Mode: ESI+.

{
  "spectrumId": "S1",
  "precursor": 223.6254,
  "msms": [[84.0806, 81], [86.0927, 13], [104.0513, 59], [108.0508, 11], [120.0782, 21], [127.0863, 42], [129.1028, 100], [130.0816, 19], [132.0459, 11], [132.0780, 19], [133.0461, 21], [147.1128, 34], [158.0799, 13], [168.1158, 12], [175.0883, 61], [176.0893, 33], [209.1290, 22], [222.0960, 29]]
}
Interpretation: Not annotated. RT = 33 s

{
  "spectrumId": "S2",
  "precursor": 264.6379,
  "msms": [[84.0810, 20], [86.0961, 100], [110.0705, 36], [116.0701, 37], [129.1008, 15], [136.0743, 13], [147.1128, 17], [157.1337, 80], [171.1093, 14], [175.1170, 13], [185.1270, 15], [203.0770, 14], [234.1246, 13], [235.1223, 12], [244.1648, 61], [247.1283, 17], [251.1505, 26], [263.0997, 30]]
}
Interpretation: No annotation. RT = 34 s

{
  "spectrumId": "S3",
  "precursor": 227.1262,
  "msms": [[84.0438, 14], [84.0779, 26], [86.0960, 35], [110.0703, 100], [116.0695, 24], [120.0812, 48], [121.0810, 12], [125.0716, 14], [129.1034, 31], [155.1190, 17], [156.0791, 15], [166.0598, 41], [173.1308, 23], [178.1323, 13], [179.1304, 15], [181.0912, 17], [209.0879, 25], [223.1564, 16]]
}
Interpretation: By mass alone: 86.0960 C5H12N+. Commonly read as 86.0960 (leucine or isoleucine immonium), though other structures fit. RT = 39 s

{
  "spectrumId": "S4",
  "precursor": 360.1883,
  "msms": [[86.0952, 18, "C5H12N+"], [104.0510, 20], [110.0690, 6], [116.0685, 25], [120.0791, 21], [155.1162, 6], [169.1316, 5], [200.1357, 17], [201.1026, 11, "C12H13N2O+"], [217.1306, 68], [218.1333, 10], [229.0956, 11, "C13H13N2O2+"], [229.1511, 100], [230.1531, 7], [245.1237, 44, "C9H17N4O4+"], [246.1310, 5], [263.1337, 12, "C9H19N4O5+"], [360.1875, 30, "C14H26N5O6+ (precursor)"]]
}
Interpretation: Tentative composition C14H26N5O6+. May be an in-source fragment. RT = 145 s

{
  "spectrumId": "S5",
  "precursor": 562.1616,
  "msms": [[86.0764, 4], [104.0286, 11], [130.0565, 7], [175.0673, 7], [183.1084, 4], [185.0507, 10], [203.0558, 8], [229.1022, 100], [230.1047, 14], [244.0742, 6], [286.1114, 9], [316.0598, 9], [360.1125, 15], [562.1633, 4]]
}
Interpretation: Formula candidates: C27H27F3N3O5S+ (96% of fragment height). RT = 150 s

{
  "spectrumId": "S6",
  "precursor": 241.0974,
  "msms": [[140.0493, 22, "C10H6N+"], [166.0624, 4], [167.0596, 54, "C11H7N2+"], [168.0647, 11], [169.0759, 34, "C11H9N2+"], [170.0822, 3], [185.0719, 21], [186.0743, 5], [192.0679, 8, "C13H8N2+•"], [193.0742, 18, "C13H9N2+"], [205.0784, 6], [206.0800, 11], [211.0892, 58], [212.0880, 9], [213.0675, 4], [223.0871, 49, "C14H11N2O+"], [224.0891, 11], [241.0969, 100, "C14H13N2O2+ (precursor)"]]
}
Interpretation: C14H13N2O2+; most likely C14H12N2O2 as [M+H]+. No structure assigned. RT = 180 s.
Chance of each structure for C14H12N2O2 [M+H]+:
3-hydroxy-1-(9H-pyrido[3,4-b]indol-1-yl)propan-1-one, O=C(CCO)c1nccc2c1[nH]c1ccccc12 (in silico) (0.19)
something else (0.81)

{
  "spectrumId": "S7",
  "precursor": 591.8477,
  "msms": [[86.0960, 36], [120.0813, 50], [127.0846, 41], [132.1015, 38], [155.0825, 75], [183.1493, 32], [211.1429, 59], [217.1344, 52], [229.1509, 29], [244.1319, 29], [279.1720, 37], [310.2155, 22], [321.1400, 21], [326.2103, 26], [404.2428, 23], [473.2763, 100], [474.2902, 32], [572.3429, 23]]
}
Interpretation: By mass alone: 86.0960 C5H12N+. Commonly read as 86.0960 (leucine or isoleucine immonium), though other structures fit. RT = 192 s

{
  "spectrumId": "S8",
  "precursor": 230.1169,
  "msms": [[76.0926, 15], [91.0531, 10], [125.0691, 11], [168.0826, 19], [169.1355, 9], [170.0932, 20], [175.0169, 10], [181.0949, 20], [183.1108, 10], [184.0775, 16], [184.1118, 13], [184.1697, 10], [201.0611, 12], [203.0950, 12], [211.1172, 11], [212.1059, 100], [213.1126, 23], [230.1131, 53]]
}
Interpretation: Neutral losses: H2O to 212.1059, CH2O2 to 184.1118. Formula candidates: C14H16NO2+ (32% of fragment height). The first would be C14H15NO2 as [M+H]+. Under C14H16NO2+: fragments: 212.1059 C14H14NO+, 184.1118 C13H14N+, 91.0531 C7H7+. RT = 198 s

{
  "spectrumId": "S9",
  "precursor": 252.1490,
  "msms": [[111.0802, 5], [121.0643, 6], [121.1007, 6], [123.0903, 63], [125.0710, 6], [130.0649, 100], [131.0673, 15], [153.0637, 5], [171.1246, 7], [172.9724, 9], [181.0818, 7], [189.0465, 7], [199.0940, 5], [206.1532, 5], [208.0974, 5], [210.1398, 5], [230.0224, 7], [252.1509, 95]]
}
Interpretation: Formula candidates: C16H18N3+ (40% of fragment height). The first would be C16H17N3 as [M+H]+. Under C16H18N3+: fragments: 130.0649 C9H8N+, 123.0903 C7H11N2+, 121.1007 C9H13+. RT = 202 s

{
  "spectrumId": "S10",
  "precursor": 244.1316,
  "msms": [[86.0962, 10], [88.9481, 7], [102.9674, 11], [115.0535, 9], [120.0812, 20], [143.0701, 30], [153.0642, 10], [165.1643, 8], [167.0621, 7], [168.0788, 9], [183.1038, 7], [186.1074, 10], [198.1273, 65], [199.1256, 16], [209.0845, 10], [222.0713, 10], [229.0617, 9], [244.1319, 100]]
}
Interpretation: Tentative composition C15H18NO2+. A better scan would help confirm this. RT = 234 s

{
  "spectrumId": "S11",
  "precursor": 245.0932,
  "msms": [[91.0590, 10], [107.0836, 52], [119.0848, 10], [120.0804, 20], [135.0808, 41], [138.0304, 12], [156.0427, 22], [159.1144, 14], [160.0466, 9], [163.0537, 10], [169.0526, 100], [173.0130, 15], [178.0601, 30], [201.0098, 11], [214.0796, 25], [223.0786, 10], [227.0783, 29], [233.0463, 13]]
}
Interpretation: By mass alone: 135.0808 C9H11O+, 119.0848 C9H11+. RT = 237 s

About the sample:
Study organism: Homo sapiens
Instrument: maXis
Material: culture supernatant
Medium: tryptic soy broth
Method: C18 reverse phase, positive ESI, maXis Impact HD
Setting: aerobic
Strain: Staphylococcus hominis SK119
Extract: SPE, 100% methanol elution
Project: HMP cultures full set
MassIVE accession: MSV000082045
